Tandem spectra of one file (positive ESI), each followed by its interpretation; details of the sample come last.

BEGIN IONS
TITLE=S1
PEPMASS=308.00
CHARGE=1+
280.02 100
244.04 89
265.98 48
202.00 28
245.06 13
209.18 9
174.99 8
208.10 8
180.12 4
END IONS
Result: Reads as inorganic or metal-containing ion. A better scan would help confirm this. Estimated probability 0.78. RT 3.6 min. Energy setting: 35.

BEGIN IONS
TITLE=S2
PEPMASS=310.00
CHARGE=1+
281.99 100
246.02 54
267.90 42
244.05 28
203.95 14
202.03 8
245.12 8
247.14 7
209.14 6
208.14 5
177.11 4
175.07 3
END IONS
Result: Reads as inorganic or metal-containing ion. A better scan would help confirm this. Estimated probability 0.78. RT 3.6 min. Energy setting: 35.

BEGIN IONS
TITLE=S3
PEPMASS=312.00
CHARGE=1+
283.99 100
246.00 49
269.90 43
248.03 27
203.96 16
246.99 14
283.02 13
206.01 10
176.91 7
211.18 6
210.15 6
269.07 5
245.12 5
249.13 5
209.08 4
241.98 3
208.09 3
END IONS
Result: Reads as inorganic or metal-containing ion. A better scan would help confirm this. Estimated probability 0.78. RT 3.7 min. Energy setting: 35.

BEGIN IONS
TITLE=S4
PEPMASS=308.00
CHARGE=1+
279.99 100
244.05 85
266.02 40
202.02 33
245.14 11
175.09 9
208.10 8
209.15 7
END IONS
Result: Reads as inorganic or metal-containing ion. A better scan would help confirm this. Estimated probability 0.78. RT 3.7 min. Energy setting: 35.

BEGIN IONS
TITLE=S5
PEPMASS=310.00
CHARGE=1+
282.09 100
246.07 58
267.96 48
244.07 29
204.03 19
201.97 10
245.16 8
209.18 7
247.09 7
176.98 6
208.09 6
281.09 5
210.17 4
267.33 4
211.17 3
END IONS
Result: Reads as inorganic or metal-containing ion. A better scan would help confirm this. Estimated probability 0.78. RT 3.7 min. Energy setting: 35.

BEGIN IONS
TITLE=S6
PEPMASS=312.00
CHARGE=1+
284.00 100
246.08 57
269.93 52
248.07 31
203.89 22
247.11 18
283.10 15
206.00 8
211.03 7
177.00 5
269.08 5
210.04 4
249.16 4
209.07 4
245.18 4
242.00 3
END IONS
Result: Reads as inorganic or metal-containing ion. A better scan would help confirm this. Estimated probability 0.78. RT 3.7 min. Energy setting: 35.

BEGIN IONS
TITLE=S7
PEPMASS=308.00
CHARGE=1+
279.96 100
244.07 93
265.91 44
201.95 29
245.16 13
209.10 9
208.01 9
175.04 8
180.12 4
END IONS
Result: Reads as inorganic or metal-containing ion. A better scan would help confirm this. Estimated probability 0.78. RT 3.7 min. Energy setting: 35.

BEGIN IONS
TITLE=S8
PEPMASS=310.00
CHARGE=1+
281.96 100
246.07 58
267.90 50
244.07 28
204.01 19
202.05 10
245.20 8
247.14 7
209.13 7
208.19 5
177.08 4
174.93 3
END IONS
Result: Reads as inorganic or metal-containing ion. A better scan would help confirm this. Estimated probability 0.78. RT 3.7 min. Energy setting: 35.

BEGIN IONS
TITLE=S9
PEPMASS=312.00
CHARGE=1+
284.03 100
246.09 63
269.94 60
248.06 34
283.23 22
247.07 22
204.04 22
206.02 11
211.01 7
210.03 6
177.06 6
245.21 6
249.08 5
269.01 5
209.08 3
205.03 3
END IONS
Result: Reads as inorganic or metal-containing ion. A better scan would help confirm this. Estimated probability 0.78. RT 3.7 min. Energy setting: 35.

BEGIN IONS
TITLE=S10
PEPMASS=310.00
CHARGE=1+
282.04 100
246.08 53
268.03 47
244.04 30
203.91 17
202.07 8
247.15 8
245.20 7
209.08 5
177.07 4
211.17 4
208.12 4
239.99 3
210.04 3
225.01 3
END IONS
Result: Reads as inorganic or metal-containing ion. A better scan would help confirm this. Estimated probability 0.78. RT 3.7 min. Energy setting: 35.

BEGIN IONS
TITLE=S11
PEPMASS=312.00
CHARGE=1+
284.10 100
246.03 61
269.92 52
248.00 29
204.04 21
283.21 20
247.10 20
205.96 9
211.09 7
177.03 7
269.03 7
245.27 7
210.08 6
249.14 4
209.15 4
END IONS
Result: Reads as inorganic or metal-containing ion. A better scan would help confirm this. Estimated probability 0.78. RT 3.7 min. Energy setting: 35.

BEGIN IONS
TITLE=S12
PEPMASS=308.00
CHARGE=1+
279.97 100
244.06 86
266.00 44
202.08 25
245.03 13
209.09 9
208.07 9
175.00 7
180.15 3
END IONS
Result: Reads as inorganic or metal-containing ion. A better scan would help confirm this. Estimated probability 0.78. RT 3.7 min. Energy setting: 35.

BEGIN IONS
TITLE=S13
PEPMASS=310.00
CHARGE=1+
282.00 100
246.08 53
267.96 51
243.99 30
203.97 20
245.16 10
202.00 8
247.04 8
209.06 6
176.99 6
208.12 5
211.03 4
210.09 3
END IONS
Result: Reads as inorganic or metal-containing ion. A better scan would help confirm this. Estimated probability 0.78. RT 3.7 min. Energy setting: 35.

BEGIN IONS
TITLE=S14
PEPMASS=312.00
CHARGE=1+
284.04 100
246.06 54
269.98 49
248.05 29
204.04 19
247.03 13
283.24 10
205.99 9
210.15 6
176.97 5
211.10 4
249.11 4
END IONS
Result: Reads as inorganic or metal-containing ion. A better scan would help confirm this. Estimated probability 0.78. RT 3.8 min. Energy setting: 35.

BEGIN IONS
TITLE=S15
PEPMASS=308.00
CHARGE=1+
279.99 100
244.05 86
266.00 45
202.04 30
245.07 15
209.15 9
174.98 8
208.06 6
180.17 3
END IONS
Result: Reads as inorganic or metal-containing ion. A better scan would help confirm this. Estimated probability 0.78. RT 3.8 min. Energy setting: 35.

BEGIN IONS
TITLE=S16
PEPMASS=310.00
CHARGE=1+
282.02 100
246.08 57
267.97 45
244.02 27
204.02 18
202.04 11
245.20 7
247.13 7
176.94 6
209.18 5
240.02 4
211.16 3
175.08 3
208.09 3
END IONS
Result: Reads as inorganic or metal-containing ion. A better scan would help confirm this. Estimated probability 0.78. RT 3.8 min. Energy setting: 35.

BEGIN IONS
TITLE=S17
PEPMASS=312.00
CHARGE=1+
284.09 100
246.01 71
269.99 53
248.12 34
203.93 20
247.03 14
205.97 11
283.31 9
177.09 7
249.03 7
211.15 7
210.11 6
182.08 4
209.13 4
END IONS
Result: Reads as inorganic or metal-containing ion. A better scan would help confirm this. Estimated probability 0.78. RT 3.8 min. Energy setting: 35.

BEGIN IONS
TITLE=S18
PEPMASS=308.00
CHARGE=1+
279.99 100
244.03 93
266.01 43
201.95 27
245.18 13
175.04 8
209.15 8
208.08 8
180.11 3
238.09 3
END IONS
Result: Reads as inorganic or metal-containing ion. A better scan would help confirm this. Estimated probability 0.78. RT 3.8 min. Energy setting: 35.

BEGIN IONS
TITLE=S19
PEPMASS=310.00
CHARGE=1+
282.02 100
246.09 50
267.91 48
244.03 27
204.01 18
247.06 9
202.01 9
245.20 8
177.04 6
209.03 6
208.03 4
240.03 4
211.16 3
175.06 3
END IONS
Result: Reads as inorganic or metal-containing ion. A better scan would help confirm this. Estimated probability 0.78. RT 3.8 min. Energy setting: 35.

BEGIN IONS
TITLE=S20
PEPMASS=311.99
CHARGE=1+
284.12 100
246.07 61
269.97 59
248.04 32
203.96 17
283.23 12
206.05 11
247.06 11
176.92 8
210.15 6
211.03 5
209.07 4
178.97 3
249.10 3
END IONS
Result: Reads as inorganic or metal-containing ion. A better scan would help confirm this. Estimated probability 0.78. RT 3.8 min. Energy setting: 35.

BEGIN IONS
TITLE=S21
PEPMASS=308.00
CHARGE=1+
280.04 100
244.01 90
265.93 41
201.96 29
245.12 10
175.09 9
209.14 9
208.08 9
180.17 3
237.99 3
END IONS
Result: Reads as inorganic or metal-containing ion. A better scan would help confirm this. Estimated probability 0.78. RT 3.8 min. Energy setting: 35.

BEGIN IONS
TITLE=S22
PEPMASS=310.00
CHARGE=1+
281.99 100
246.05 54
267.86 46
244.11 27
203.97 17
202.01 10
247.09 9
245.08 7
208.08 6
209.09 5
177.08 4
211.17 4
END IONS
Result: Reads as inorganic or metal-containing ion. A better scan would help confirm this. Estimated probability 0.78. RT 3.8 min. Energy setting: 35.

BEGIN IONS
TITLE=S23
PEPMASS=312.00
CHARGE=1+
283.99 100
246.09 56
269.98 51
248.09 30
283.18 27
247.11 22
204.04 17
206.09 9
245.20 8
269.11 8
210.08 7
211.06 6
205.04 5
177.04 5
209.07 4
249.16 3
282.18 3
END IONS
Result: Reads as inorganic or metal-containing ion. A better scan would help confirm this. Estimated probability 0.78. RT 3.8 min. Energy setting: 35.

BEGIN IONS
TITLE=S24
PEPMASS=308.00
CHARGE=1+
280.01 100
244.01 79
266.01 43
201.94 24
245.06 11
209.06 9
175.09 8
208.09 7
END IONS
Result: Reads as inorganic or metal-containing ion. A better scan would help confirm this. Estimated probability 0.78. RT 3.8 min. Energy setting: 35.

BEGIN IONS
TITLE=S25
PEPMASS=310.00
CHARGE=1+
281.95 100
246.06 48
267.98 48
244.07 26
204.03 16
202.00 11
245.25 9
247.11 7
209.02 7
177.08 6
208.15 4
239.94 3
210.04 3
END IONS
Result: Reads as inorganic or metal-containing ion. A better scan would help confirm this. Estimated probability 0.78. RT 3.8 min. Energy setting: 35.

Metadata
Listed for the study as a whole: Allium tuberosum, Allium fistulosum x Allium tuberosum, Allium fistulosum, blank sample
Instrument: LTQ-FT (Thermo Fisher Scientific)
This injection: cultivar: Kinumidori; organism: Allium tuberosum; tissue: leaf
Data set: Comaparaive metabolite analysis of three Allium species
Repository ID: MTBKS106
